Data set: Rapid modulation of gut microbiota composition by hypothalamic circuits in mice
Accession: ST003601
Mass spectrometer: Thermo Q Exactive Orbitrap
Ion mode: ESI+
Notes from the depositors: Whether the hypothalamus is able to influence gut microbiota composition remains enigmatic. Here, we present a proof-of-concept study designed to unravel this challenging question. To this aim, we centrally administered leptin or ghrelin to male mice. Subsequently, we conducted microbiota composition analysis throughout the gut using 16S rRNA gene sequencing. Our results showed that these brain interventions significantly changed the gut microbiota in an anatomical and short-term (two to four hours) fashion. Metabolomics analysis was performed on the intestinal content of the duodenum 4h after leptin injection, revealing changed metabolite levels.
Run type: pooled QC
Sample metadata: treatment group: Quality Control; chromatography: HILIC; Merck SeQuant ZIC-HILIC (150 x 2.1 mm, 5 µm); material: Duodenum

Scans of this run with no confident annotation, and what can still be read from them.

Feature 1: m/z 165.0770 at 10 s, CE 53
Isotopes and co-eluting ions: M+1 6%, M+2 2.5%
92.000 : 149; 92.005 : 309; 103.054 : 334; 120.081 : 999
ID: Composition C7H9N4O+; not identified further. A better scan would help confirm this. Some main peaks are unassigned, so the spectrum may be mixed.

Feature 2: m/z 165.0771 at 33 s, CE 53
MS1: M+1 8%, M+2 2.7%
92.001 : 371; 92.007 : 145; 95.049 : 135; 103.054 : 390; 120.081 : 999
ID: Composition C7H9N4O+; not identified further. A better scan would help confirm this. Some main peaks are unassigned, so the spectrum may be mixed.

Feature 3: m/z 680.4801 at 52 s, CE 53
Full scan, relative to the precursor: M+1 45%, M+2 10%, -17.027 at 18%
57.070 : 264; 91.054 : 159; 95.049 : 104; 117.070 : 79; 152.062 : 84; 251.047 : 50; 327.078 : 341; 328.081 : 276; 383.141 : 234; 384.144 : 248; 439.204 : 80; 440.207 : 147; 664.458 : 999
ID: Ion formula probably C42H67NO4P+.

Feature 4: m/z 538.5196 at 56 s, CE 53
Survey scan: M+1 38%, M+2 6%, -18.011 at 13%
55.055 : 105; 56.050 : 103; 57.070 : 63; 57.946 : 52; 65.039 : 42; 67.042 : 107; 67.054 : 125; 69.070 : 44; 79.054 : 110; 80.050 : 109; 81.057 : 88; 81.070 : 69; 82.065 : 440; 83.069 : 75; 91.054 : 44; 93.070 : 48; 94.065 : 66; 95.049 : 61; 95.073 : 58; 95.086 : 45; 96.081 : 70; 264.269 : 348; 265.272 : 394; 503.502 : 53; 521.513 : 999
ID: Composition C34H68NO3+; not identified further. Class: Sphingolipids. Confidence 0.99.
Fragment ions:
- 264.269 C18H34N+
- 96.081 C6H10N+
- 95.086 C7H11+
- 95.049 C6H7O+
- 94.065 C6H8N+
- 93.070 C7H9+
- 91.054 C7H7+
- 82.065 C5H8N+
- 81.070 C6H9+
- 80.050 C5H6N+
- 79.054 C6H7+
- 69.070 C5H9+
- 67.054 C5H7+
- 65.039 C5H5+
- 57.070 C4H9+
- 56.050 C3H6N+
- 55.055 C4H7+

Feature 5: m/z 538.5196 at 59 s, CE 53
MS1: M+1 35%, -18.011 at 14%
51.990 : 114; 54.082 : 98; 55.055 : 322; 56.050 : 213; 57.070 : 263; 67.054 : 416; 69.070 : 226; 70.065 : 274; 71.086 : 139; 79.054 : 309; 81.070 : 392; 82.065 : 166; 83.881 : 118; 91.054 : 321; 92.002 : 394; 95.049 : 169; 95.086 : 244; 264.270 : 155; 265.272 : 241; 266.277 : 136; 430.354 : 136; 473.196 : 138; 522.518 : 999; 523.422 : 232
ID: Ion formula probably C34H68NO3+. Confidence 0.62.
Fragment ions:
- 95.086 C7H11+
- 95.049 C6H7O+
- 91.054 C7H7+
- 82.065 C5H8N+
- 81.070 C6H9+
- 79.054 C6H7+
- 71.086 C5H11+
- 70.065 C4H8N+
- 69.070 C5H9+
- 67.054 C5H7+
- 57.070 C4H9+
- 56.050 C3H6N+
- 55.055 C4H7+

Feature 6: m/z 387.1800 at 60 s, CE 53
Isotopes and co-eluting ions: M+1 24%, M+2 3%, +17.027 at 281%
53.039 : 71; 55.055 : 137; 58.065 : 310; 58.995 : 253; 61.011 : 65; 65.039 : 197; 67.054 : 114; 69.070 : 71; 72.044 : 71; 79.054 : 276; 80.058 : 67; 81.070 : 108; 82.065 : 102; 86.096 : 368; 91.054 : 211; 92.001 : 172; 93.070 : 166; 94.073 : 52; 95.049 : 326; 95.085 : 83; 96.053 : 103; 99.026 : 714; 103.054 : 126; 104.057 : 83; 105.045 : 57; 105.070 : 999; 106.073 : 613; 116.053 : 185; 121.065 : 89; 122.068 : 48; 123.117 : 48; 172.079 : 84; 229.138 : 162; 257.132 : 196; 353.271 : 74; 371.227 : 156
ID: By mass alone: 121.065 C8H9O+, 105.070 C8H9+, 105.045 C6H5N2+, 103.054 C8H7+, 95.085 C7H11+, 95.049 C6H7O+, 93.070 C7H9+, 91.054 C7H7+, 86.096 C5H12N+, 82.065 C5H8N+, 81.070 C6H9+, 79.054 C6H7+, 72.044 C3H6NO+, 69.070 C5H9+, 67.054 C5H7+, 65.039 C5H5+, 58.065 C3H8N+, 55.055 C4H7+, 53.039 C4H5+. Commonly read as 91.054 (benzyl or tropylium), 86.096 (leucine or isoleucine immonium), though other structures fit.

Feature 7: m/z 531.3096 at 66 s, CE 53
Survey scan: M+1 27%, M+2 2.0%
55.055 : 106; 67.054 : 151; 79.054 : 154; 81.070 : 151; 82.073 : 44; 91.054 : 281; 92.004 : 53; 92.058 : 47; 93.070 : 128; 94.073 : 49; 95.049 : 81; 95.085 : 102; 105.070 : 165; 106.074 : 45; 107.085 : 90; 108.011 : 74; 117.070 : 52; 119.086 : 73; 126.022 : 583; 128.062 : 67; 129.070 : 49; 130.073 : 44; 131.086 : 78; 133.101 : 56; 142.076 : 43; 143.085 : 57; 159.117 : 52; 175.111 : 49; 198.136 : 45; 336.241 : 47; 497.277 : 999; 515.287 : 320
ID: By mass alone: 159.117 C12H15+, 133.101 C10H13+, 131.086 C10H11+, 119.086 C9H11+, 117.070 C9H9+, 107.085 C8H11+, 105.070 C8H9+, 95.085 C7H11+, 95.049 C6H7O+, 93.070 C7H9+, 91.054 C7H7+, 81.070 C6H9+, 79.054 C6H7+, 67.054 C5H7+, 55.055 C4H7+. Commonly read as 91.054 (benzyl or tropylium), though other structures fit.

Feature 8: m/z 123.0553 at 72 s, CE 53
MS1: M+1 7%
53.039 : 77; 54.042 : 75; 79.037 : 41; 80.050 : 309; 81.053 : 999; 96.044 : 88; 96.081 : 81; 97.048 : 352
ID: Composition C6H7N2O+; not identified further. Some main peaks are unassigned, so the spectrum may be mixed.

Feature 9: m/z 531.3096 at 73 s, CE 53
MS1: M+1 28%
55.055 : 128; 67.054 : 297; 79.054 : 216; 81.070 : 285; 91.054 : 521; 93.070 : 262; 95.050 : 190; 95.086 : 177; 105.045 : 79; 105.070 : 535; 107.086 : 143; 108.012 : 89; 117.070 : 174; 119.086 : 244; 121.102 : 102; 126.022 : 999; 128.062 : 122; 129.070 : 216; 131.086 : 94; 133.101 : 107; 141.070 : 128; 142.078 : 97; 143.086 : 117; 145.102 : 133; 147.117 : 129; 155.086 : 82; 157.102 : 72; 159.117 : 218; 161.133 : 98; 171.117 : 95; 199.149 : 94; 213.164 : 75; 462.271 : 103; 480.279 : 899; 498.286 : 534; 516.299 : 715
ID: By mass alone: 171.117 C13H15+, 161.133 C12H17+, 159.117 C12H15+, 155.086 C12H11+, 143.086 C11H11+, 141.070 C11H9+, 133.101 C10H13+, 131.086 C10H11+, 129.070 C10H9+, 121.102 C9H13+, 119.086 C9H11+, 117.070 C9H9+, 107.086 C8H11+, 105.070 C8H9+, 105.045 C6H5N2+, 95.086 C7H11+, 95.050 C6H7O+, 93.070 C7H9+, 91.054 C7H7+, 81.070 C6H9+, 79.054 C6H7+, 67.054 C5H7+, 55.055 C4H7+. Commonly read as 91.054 (benzyl or tropylium), though other structures fit. Formula candidates: C26H47N2O7S+ (87% of fragment height). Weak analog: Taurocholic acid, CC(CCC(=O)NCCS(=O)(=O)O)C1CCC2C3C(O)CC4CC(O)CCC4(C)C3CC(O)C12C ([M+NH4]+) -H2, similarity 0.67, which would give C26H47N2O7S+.

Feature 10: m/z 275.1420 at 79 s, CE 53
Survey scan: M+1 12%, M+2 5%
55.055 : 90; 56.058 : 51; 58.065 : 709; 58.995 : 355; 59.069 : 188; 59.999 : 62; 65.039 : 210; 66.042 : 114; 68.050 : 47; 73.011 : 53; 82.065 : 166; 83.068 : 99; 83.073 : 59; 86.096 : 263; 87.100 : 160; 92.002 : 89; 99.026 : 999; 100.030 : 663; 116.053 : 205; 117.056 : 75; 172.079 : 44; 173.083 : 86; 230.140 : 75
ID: Ion C12H23N2O3S+, likely [M+H]+ of C12H22N2O3S; structure open. Class: Carboxylic acids and derivatives. Confidence 0.83.
Candidates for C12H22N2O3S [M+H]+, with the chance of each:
- 12% CCC(C)C(NC(=O)C1CSC(C)(C)N1)C(=O)O (in silico)
- 6% CC(C)CC(NC(=O)C1CSC(C)(C)N1)C(=O)O (in silico)
- 82% other
Fragment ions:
- 172.079 C8H14NOS+
- 116.053 C5H10NS+
- 99.026 C5H7S+
- 86.096 C5H12N+
- 82.065 C5H8N+
- 73.011 C3H5S+
- 68.050 C4H6N+
- 65.039 C5H5+
- 58.995 C2H3S+
- 58.065 C3H8N+
- 55.055 C4H7+

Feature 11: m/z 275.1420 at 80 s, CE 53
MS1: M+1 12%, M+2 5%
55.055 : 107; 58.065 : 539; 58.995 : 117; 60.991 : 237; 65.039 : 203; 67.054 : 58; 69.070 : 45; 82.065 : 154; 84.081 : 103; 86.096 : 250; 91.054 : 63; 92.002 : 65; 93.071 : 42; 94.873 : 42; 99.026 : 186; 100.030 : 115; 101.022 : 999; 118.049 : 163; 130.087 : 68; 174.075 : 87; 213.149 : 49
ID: Ion C12H23N2O3S+, likely [M+H]+ of C12H22N2O3S; structure open. Class: Carboxylic acids and derivatives. A better scan would help confirm this. Confidence 0.81.
Candidates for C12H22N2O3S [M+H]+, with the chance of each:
- 10% CCC(C)C(NC(=O)C1CSC(C)(C)N1)C(=O)O (in silico)
- 5% CC(C)CC(NC(=O)C1CSC(C)(C)N1)C(=O)O (in silico)
- 85% other
Fragment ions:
- 213.149 C12H21O3+ (loss of H2N2S)
- 130.087 C6H12NO2+
- 99.026 C5H7S+
- 93.071 C7H9+
- 91.054 C7H7+
- 86.096 C5H12N+
- 84.081 C5H10N+
- 82.065 C5H8N+
- 69.070 C5H9+
- 67.054 C5H7+
- 65.039 C5H5+
- 60.991 CHO3+
- 58.995 C2H3S+
- 58.065 C3H8N+
- 55.055 C4H7+

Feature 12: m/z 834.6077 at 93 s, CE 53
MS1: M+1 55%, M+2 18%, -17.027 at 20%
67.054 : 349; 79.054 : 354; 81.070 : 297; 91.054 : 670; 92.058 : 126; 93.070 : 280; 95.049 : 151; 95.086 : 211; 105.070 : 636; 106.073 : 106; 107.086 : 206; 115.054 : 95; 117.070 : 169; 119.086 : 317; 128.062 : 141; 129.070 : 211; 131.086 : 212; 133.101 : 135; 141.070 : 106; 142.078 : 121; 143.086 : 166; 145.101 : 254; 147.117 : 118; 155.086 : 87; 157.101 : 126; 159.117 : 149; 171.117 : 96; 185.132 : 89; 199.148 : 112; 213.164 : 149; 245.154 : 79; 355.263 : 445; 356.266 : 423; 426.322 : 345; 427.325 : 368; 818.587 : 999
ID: Composition C48H84NO10+; not identified further. Class: Steroids and steroid derivatives. This ion alone may not settle the call. Confidence 0.92.
Fragment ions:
- 426.322 C24H44NO5+
- 355.263 C24H35O2+
- 245.154 C16H21O2+
- 213.164 C16H21+
- 199.148 C15H19+
- 185.132 C14H17+
- 171.117 C13H15+
- 159.117 C12H15+
- 157.101 C12H13+
- 155.086 C12H11+
- 147.117 C11H15+
- 145.101 C11H13+
- 143.086 C11H11+
- 142.078 C11H10+•
- 141.070 C11H9+
- 133.101 C10H13+
- 131.086 C10H11+
- 129.070 C10H9+
- 128.062 C10H8+•
- 119.086 C9H11+
- 117.070 C9H9+
- 115.054 C9H7+
- 107.086 C8H11+
- 105.070 C8H9+
- 95.086 C7H11+
- 95.049 C6H7O+
- 93.070 C7H9+
- 91.054 C7H7+
- 81.070 C6H9+
- 79.054 C6H7+
- 67.054 C5H7+

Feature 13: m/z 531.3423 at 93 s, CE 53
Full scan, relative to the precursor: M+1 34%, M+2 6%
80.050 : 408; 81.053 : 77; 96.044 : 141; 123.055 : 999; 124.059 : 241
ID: By mass alone: 123.055 C6H7N2O+, 96.044 C5H6NO+, 80.050 C5H6N+.

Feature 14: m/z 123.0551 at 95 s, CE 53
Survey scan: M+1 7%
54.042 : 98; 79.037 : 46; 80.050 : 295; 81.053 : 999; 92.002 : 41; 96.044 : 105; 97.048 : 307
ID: Composition C6H7N2O+; not identified further. Some main peaks are unassigned, so the spectrum may be mixed.

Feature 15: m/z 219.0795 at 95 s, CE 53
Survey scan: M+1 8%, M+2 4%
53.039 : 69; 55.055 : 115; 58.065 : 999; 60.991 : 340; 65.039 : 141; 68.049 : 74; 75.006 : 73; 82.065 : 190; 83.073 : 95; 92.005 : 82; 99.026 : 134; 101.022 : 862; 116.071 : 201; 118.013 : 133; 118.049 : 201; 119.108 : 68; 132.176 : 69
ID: Ion C8H15N2O3S+, likely [M+H]+ of C8H14N2O3S; structure open. Class: Carboxylic acids and derivatives. Confidence 0.79.
Candidates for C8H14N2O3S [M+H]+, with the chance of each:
- 17% CC1(C)NC(C(=O)NCC(=O)O)CS1 (in silico)
- 83% other
Fragment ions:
- 116.071 C5H10NO2+
- 99.026 C5H7S+
- 82.065 C5H8N+
- 68.049 C4H6N+
- 65.039 C5H5+
- 58.065 C3H8N+
- 55.055 C4H7+
- 53.039 C4H5+

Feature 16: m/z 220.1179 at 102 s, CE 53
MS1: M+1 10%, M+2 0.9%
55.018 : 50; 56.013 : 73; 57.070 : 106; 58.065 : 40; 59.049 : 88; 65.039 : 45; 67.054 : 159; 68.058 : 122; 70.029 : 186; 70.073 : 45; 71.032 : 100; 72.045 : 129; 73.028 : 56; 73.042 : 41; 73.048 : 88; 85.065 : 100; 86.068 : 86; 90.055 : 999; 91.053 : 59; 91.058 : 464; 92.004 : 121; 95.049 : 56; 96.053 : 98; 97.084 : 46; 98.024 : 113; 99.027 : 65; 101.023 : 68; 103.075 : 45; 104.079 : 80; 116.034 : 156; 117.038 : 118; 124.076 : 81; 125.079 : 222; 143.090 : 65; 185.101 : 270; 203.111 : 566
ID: Likely pantothenic acid, CC(C)(CO)C(O)C(=O)NCCC(=O)O (C9H17NO5, [M+H]+). Confidence 0.80.
Candidates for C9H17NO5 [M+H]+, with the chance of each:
- 80% pantothenic acid, CC(C)(CO)C(O)C(=O)NCCC(=O)O
- 3% 3-[(2,4-dihydroxy-4-methylpentanoyl)amino]propanoic acid, CC(C)(O)CC(O)C(=O)NCCC(=O)O
- 17% other
Fragment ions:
- 124.076 C7H10NO+ (loss of C2H8O4)
- 116.034 C4H6NO3+ (*C(=O)NCCC(=O)O)
- 103.075 C5H11O2+ (*C(O)C(C)(C)CO)
- 101.023 C4H5O3+
- 98.024 C4H4NO2+
- 95.049 C6H7O+
- 90.055 C3H8NO2+
- 85.065 C5H9O+
- 73.028 C3H5O2+
- 72.045 C3H6NO+
- 70.029 C3H4NO+
- 67.054 C5H7+
- 65.039 C5H5+
- 59.049 C3H7O+
- 58.065 C3H8N+
- 57.070 C4H9+
- 56.013 C2H2NO+
- 55.018 C3H3O+
